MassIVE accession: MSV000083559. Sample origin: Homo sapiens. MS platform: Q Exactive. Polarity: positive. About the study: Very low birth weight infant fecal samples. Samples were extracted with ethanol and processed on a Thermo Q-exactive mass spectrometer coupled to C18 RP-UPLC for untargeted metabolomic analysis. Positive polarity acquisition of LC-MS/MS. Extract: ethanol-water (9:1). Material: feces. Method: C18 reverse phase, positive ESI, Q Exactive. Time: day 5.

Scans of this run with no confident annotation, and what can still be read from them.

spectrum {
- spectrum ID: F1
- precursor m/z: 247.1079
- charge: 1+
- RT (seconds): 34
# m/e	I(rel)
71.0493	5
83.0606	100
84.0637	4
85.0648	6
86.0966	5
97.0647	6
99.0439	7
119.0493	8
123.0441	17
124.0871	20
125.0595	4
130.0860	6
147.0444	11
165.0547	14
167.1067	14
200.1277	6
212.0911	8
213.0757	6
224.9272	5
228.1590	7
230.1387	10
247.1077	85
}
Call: Ion C13H15N2O3+, likely [M+H]+ of C13H14N2O3; structure open. Estimated probability 0.79.
Fragment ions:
71.0493 = C4H7O+
83.0606 = C4H7N2+
97.0647 = C6H9O+
99.0439 = C5H7O2+
119.0493 = C8H7O+
123.0441 = C7H7O2+
125.0595 = C7H9O2+
147.0444 = C9H7O2+
165.0547 = C9H9O3+
247.1077 = precursor

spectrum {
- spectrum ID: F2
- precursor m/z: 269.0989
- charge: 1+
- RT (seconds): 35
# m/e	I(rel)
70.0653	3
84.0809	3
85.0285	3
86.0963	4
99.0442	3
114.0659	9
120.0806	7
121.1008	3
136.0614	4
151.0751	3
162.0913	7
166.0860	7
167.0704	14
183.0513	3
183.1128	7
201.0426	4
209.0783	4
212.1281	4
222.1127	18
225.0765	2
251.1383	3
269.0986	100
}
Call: Neutral losses: C2H4O2 to 209.0783. Fragments with one fitting formula: 120.0806 C8H10N+, 114.0659 C4H8N3O+, 86.0963 C5H12N+, 85.0285 C4H5O2+. Often a marker: 120.0806 (phenylalanine immonium), 86.0963 (leucine or isoleucine immonium); isomers are possible. Formula: undetermined. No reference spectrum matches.

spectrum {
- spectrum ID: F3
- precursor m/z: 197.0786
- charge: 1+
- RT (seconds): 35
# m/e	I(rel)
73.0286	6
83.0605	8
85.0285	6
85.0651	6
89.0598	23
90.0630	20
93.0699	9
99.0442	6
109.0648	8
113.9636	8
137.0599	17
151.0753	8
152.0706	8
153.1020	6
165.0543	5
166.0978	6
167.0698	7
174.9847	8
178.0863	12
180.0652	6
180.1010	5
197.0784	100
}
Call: Tentative composition C8H14NaO4+. This scan alone may not settle the call.

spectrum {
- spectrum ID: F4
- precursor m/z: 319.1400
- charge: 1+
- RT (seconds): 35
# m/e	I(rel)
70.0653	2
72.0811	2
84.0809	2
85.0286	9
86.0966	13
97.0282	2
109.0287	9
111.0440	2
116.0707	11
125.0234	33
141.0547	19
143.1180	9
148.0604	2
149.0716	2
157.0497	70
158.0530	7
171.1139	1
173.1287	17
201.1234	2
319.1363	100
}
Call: Fragments with one fitting formula: 116.0707 C5H10NO2+, 86.0966 C5H12N+, 85.0286 C4H5O2+. Often a marker: 86.0966 (leucine or isoleucine immonium); isomers are possible. Tentative formulas, best first: C15H19N4O4+ (95% of fragment height). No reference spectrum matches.

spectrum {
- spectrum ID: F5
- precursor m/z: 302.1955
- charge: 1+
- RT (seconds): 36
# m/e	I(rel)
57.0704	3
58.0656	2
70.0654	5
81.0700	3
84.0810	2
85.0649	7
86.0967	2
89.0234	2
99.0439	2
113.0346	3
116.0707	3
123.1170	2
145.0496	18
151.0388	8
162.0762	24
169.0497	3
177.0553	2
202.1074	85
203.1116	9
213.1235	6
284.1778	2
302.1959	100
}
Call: Likely CC1(C)CC(O)CC(C)(C)N1CCOC(=O)CCC(=O)O (C15H27NO5, [M+H]+). Estimated probability 0.71.
Fragment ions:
70.0654 = C4H8N+
85.0649 = C5H9O+
145.0496 = C6H9O4+
151.0388 = C8H7O3+
162.0762 = C6H12NO4+
202.1074 = C9H16NO4+
302.1959 = precursor
Chance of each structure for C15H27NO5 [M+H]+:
CC1(C)CC(O)CC(C)(C)N1CCOC(=O)CCC(=O)O (0.71)
other (0.29)

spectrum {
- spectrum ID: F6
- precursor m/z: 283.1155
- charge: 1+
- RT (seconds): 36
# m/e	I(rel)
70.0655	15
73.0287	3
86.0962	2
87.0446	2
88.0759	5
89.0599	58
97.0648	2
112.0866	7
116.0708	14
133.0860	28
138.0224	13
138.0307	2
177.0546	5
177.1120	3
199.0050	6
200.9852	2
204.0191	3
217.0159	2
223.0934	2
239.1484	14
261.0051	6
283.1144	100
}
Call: Fragments with one fitting formula: 116.0708 C5H10NO2+, 112.0866 C5H10N3+, 89.0599 C4H9O2+, 88.0759 C4H10NO+, 73.0287 C3H5O2+, 70.0655 C4H8N+. Often a marker: 89.0599 (polyethylene glycol unit), 70.0655 (proline immonium); isomers are possible. Tentative formulas, best first: C10H15N6O4+ (75% of fragment height). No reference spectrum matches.

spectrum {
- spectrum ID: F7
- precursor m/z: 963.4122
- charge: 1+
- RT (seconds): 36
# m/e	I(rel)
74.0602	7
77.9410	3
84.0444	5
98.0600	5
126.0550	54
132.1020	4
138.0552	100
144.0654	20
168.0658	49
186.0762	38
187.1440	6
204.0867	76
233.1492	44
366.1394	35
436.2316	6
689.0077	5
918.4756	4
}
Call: Fragments with one fitting formula: 144.0654 C6H10NO3+, 84.0444 C4H6NO+, 74.0602 C3H8NO+. Formula: undetermined. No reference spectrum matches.

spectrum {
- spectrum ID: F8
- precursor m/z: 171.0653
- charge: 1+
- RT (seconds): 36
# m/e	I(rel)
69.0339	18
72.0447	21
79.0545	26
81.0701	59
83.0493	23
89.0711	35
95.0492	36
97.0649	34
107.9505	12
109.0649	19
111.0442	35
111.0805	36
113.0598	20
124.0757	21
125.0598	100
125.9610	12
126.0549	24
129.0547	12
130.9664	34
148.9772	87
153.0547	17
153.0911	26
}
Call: Ion C8H11O4+, likely [M+H]+ of C8H10O4; structure open. Estimated probability 0.86.
Fragment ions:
69.0339 = C4H5O+
79.0545 = C6H7+
81.0701 = C6H9+
83.0493 = C5H7O+
95.0492 = C6H7O+
97.0649 = C6H9O+
109.0649 = C7H9O+
111.0442 = C6H7O2+
113.0598 = C6H9O2+
125.0598 = C7H9O2+
129.0547 = C6H9O3+
153.0547 = C8H9O3+
